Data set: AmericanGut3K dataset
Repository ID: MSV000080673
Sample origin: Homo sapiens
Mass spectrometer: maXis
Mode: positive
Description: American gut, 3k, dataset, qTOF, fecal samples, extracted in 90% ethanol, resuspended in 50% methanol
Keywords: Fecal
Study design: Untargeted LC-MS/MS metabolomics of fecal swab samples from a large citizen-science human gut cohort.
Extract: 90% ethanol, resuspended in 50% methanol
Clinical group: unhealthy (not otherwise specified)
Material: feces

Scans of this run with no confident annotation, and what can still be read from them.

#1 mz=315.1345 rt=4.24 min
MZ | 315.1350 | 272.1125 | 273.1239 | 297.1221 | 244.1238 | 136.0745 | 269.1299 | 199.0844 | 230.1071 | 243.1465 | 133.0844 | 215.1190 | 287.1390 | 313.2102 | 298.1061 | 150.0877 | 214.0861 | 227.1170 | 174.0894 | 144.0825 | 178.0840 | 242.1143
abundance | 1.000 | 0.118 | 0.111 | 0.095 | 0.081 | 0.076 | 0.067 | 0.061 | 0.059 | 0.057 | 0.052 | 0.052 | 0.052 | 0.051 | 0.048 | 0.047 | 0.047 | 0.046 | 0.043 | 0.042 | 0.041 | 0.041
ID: Ion formula probably C17H19N2O4+. A better scan would help confirm this.

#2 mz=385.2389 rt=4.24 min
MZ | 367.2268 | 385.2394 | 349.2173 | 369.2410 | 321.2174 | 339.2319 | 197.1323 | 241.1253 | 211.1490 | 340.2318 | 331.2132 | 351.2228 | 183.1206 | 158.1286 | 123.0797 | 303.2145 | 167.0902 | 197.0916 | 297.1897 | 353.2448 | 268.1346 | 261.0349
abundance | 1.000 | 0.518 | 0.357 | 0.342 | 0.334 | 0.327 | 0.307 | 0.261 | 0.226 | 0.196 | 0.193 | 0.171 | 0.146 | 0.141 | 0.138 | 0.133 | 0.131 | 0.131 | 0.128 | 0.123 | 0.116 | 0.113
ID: Composition C24H33O4+; not identified further. A better scan would help confirm this.

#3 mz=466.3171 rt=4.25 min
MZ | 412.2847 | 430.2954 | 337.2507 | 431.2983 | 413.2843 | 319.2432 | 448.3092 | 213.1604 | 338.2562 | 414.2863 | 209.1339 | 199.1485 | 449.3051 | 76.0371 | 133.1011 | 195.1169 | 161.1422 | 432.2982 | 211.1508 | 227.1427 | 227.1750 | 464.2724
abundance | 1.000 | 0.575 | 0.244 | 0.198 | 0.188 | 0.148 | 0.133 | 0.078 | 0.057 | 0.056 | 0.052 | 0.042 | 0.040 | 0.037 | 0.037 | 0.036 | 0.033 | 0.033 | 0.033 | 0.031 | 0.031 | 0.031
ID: Composition C26H44NO6+; not identified further. Class: Steroids and steroid derivatives. A better scan would help confirm this.
Peak assignments: m/z 199.1485 C15H19+; m/z 412.2847 C26H38NO3+ (loss of 3 H2O); m/z 430.2954 C26H40NO4+ (loss of 2 H2O)

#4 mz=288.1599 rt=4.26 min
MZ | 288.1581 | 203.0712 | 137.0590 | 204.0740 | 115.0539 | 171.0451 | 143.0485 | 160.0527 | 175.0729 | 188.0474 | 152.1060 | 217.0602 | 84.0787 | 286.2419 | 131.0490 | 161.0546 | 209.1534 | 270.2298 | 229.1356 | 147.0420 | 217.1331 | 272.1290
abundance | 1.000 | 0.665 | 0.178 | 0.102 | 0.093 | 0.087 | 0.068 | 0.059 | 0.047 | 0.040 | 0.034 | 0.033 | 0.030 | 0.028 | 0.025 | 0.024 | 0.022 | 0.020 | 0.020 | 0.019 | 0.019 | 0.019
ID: Composition C17H22NO3+; not identified further. A better scan would help confirm this.
Peak assignments: m/z 115.0539 C9H7+; m/z 137.0590 C8H9O2+; m/z 143.0485 C10H7O+; m/z 152.1060 C9H14NO+; m/z 203.0712 C12H11O3+ (loss of C5H11N); m/z 288.1581 precursor

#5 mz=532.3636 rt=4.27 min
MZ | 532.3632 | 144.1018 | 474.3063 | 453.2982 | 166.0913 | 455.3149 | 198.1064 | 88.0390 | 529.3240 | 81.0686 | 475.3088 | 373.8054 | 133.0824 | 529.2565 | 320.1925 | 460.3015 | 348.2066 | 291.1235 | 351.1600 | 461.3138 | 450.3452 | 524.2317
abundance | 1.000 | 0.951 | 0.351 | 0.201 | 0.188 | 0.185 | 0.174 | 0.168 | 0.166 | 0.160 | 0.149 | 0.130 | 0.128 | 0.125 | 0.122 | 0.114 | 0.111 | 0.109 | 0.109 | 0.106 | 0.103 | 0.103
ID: Ion formula probably C31H50NO6+.

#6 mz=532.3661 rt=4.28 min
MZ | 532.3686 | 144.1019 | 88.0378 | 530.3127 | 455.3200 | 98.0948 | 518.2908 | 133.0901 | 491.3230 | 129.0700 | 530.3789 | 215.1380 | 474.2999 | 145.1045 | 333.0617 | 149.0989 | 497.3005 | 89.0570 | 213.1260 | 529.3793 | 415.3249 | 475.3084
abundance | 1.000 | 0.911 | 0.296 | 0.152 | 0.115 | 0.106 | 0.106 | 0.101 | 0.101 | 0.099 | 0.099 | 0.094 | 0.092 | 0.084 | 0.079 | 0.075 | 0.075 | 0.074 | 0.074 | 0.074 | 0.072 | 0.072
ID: Low-mass fragments fit 144.1019 C7H14NO2+, 129.0700 C10H9+.

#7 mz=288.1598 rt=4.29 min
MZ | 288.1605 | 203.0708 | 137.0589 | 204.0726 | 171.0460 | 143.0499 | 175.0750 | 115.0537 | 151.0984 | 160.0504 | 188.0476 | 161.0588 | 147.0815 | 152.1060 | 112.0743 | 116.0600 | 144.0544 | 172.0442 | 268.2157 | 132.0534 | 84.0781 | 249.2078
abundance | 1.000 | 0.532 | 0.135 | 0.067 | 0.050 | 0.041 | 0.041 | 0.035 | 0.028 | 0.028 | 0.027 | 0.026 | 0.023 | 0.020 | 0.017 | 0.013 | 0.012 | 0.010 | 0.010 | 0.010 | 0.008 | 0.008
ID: Composition C17H22NO3+; not identified further. A better scan would help confirm this.
Peak assignments: m/z 115.0537 C9H7+; m/z 137.0589 C8H9O2+; m/z 143.0499 C10H7O+; m/z 161.0588 C10H9O2+; m/z 175.0750 C11H11O2+; m/z 203.0708 C12H11O3+ (loss of C5H11N); m/z 288.1605 precursor

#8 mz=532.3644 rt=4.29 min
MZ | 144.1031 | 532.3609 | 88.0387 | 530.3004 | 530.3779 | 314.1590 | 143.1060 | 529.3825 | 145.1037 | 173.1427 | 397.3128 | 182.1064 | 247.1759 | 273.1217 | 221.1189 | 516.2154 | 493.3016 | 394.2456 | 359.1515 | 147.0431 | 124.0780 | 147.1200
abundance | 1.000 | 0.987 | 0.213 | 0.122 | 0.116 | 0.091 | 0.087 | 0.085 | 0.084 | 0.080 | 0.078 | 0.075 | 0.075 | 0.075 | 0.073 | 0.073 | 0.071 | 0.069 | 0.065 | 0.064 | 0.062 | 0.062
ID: Low-mass fragments fit 88.0387 C3H6NO2+.

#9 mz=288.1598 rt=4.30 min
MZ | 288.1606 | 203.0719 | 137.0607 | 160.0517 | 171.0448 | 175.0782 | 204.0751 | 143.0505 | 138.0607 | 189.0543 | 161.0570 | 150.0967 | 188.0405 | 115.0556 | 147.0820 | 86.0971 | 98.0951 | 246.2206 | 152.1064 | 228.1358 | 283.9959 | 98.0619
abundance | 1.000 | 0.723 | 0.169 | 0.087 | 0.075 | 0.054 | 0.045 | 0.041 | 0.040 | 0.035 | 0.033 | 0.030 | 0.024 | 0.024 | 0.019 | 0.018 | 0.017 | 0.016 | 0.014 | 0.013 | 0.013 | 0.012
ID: Composition C17H22NO3+; not identified further. A better scan would help confirm this.

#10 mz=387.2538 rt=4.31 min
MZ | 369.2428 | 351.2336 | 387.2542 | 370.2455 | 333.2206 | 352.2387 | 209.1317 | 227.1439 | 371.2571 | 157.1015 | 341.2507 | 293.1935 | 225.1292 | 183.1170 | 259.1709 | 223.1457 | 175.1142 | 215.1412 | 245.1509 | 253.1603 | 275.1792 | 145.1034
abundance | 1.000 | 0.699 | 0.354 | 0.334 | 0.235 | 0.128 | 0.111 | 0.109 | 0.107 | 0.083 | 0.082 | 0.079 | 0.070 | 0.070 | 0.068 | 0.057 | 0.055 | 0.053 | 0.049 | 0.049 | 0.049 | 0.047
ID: Composition C24H35O4+; not identified further. Class: Steroids and steroid derivatives. A better scan would help confirm this.
Structure candidates, most likely first: 3,12-Dioxo-5beta-chol-14-en-24-oic Acid, CC(CCC(=O)O)C1CC=C2C3CCC4CC(=O)CCC4(C)C3CC(=O)C21C as [M+H]+: 30%; CC(CCC(=O)O)C1CCC2C3C(=O)C(O)C4CC(O)CCC4(C)C3CC(O)C12C as [M+H-2H2O]+: 4%; 7,12-Dioxochol-5-en-24-oic Acid, CC(CCC(=O)O)C1CCC2C3C(=O)C=C4CCCCC4(C)C3CC(=O)C12C as [M+H]+: 4%; 12alpha-hydroxy-3,7-diketocholanic acid, CC(CCC(=O)O)C1CCC2C3C(=O)CC4CC(=O)CCC4(C)C3CC(O)C12C as [M+H-H2O]+: 4%; not listed: 58%
Peak assignments: m/z 157.1015 C12H13+; m/z 183.1170 C14H15+; m/z 209.1317 C16H17+; m/z 227.1439 C16H19O+; m/z 275.1792 C21H23+; m/z 333.2206 C24H29O+ (loss of 3 H2O); m/z 369.2428 C24H33O3+ (loss of H2O); m/z 387.2542 precursor

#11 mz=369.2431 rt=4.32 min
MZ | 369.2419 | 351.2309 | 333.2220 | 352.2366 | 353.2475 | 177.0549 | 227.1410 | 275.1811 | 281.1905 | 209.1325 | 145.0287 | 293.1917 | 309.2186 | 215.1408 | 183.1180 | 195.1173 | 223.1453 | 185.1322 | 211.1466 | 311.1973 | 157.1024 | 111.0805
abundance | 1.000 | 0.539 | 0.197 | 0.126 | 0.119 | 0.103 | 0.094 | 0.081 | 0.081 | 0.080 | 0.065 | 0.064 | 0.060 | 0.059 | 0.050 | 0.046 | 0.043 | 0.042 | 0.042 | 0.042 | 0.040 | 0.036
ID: Ion formula probably C24H33O3+.
Peak assignments: m/z 111.0805 C7H11O+; m/z 145.0287 C9H5O2+; m/z 177.0549 C10H9O3+; m/z 185.1322 C14H17+; m/z 195.1173 C15H15+; m/z 209.1325 C16H17+; m/z 281.1905 C20H25O+ (loss of C4H8O2); m/z 333.2220 C24H29O+ (loss of 2 H2O); m/z 351.2309 C24H31O2+ (loss of H2O); m/z 369.2419 precursor

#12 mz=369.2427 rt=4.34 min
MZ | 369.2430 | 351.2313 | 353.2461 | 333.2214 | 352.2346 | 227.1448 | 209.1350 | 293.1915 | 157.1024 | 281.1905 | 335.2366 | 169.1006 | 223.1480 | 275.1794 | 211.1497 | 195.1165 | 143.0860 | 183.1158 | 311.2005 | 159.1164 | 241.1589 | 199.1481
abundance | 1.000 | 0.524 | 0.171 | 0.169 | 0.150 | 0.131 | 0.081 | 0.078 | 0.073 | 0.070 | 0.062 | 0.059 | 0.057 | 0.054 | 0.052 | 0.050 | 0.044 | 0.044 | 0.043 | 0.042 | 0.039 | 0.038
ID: Ion formula probably C24H33O3+.
Peak assignments: m/z 143.0860 C11H11+; m/z 159.1164 C12H15+; m/z 169.1006 C13H13+; m/z 183.1158 C14H15+; m/z 195.1165 C15H15+; m/z 199.1481 C15H19+; m/z 223.1480 C17H19+; m/z 241.1589 C17H21O+; m/z 275.1794 C21H23+ (loss of C3H10O3); m/z 281.1905 C20H25O+ (loss of C4H8O2); m/z 311.2005 C21H27O2+ (loss of C3H6O); m/z 333.2214 C24H29O+ (loss of 2 H2O); m/z 351.2313 C24H31O2+ (loss of H2O); m/z 369.2430 precursor

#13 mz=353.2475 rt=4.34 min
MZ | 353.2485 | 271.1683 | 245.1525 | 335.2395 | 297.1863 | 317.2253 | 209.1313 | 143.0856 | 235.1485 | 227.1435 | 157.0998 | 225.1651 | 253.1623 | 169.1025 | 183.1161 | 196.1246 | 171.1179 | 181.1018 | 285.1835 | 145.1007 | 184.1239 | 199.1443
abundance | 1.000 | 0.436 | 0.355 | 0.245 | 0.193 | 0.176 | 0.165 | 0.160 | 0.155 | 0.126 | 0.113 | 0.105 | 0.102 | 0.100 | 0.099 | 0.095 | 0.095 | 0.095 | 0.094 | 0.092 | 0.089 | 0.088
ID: Composition C24H33O2+; not identified further.

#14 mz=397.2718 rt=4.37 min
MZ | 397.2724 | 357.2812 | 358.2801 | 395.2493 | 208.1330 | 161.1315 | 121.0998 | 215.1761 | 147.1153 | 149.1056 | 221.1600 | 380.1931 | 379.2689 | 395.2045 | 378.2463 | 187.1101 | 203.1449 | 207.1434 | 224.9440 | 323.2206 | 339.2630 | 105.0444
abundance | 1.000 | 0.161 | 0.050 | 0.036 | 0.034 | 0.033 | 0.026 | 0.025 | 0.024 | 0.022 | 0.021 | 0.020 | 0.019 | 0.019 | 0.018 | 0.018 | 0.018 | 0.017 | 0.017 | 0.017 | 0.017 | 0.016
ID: Ion formula probably C24H38NaO3+.

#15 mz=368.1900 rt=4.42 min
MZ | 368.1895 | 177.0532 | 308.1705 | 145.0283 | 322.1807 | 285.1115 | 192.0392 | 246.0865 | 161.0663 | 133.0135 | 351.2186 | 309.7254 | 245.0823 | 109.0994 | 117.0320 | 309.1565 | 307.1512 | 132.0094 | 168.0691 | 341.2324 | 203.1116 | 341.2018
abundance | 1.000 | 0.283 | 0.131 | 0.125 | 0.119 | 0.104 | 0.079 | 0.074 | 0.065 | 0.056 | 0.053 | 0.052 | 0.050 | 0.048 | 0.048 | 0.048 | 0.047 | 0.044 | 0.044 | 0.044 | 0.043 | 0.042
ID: Ion formula probably C19H30NO4S+. A better scan would help confirm this.

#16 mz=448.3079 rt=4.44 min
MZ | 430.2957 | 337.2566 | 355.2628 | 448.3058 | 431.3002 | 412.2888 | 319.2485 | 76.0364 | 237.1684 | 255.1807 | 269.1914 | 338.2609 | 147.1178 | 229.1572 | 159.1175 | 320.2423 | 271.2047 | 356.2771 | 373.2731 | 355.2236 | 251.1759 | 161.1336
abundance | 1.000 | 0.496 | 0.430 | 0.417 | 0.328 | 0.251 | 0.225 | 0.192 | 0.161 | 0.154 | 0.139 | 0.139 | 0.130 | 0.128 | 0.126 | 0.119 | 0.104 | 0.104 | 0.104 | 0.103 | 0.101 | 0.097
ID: Composition C26H42NO5+; not identified further. A better scan would help confirm this.

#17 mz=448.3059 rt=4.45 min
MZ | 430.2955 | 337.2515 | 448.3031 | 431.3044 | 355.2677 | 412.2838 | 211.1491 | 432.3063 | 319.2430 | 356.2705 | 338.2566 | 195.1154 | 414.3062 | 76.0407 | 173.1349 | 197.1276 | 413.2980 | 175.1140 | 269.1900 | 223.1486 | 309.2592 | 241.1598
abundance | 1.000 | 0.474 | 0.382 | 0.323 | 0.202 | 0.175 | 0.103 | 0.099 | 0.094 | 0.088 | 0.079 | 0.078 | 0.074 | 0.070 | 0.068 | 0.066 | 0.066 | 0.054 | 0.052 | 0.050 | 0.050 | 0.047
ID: Ion C26H42NO5+, likely [M+H]+ of C26H41NO5; structure open. Class: Steroids and steroid derivatives.
Peak assignments: m/z 223.1486 C17H19+; m/z 269.1900 C19H25O+; m/z 319.2430 C24H31+; m/z 337.2515 C24H33O+; m/z 412.2838 C26H38NO3+ (loss of 2 H2O); m/z 430.2955 C26H40NO4+ (loss of H2O); m/z 448.3031 precursor

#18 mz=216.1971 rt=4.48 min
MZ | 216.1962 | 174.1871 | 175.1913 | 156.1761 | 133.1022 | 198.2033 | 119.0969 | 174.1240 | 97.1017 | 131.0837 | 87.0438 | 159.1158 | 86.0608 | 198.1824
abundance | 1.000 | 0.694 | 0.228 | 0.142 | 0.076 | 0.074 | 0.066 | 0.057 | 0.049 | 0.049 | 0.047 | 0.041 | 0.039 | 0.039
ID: Mass differences fit C2H2O to 174.1871, C2H4O2 to 156.1761. Low-mass fragments fit 97.1017 C7H13+, 87.0438 C4H7O2+.

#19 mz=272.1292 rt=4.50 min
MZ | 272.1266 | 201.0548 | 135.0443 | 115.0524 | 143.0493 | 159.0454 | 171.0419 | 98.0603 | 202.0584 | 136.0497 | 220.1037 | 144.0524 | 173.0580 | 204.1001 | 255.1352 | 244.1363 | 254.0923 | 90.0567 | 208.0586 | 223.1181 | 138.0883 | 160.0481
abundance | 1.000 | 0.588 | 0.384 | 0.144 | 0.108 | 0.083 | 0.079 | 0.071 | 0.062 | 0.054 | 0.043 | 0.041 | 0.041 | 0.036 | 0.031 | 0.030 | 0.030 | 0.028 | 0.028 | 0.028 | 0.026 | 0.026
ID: Tentatively Piperyline, O=C(C=CC=Cc1ccc2c(c1)OCO2)N1CCCC1 or a related isomer (C16H17NO3, [M+H]+). Class: Benzodioxoles. A better scan would help confirm this.
Structure candidates for C16H17NO3 [M+H]+, most likely first: Piperyline, O=C(C=CC=Cc1ccc2c(c1)OCO2)N1CCCC1: 31%; not listed: 69%
Peak assignments: m/z 98.0603 C5H8NO+; m/z 135.0443 C8H7O2+; m/z 143.0493 C10H7O+; m/z 201.0548 C12H9O3+ (loss of C4H9N); m/z 272.1266 precursor

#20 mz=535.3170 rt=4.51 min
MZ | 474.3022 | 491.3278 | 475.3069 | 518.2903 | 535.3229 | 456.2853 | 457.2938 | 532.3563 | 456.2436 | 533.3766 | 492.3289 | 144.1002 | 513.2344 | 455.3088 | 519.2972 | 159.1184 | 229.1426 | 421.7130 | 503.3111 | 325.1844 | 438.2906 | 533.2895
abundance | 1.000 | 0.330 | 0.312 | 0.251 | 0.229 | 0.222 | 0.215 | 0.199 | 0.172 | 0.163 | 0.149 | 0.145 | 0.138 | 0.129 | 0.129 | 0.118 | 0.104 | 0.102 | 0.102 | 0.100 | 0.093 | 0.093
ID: Ion formula probably C32H43N2O5+.

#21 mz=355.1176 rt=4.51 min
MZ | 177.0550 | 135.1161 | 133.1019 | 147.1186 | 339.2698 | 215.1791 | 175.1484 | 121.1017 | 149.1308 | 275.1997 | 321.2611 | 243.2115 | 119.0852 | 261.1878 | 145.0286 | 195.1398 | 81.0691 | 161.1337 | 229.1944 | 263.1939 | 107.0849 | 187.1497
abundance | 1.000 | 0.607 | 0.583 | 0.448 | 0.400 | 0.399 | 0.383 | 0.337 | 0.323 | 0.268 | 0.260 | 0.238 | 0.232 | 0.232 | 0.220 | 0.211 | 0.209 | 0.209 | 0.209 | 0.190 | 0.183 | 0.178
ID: Ion formula probably C20H19O6+. A better scan would help confirm this.

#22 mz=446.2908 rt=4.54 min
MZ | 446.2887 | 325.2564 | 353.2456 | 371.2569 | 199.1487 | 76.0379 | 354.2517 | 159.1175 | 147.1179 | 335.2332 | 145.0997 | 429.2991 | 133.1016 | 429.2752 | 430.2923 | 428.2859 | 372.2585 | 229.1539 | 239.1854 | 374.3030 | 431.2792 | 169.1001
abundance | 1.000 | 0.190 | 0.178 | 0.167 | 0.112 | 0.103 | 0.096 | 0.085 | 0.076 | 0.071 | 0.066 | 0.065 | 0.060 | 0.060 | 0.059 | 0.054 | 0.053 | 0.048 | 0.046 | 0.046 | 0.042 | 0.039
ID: Ion formula probably C26H40NO5+.
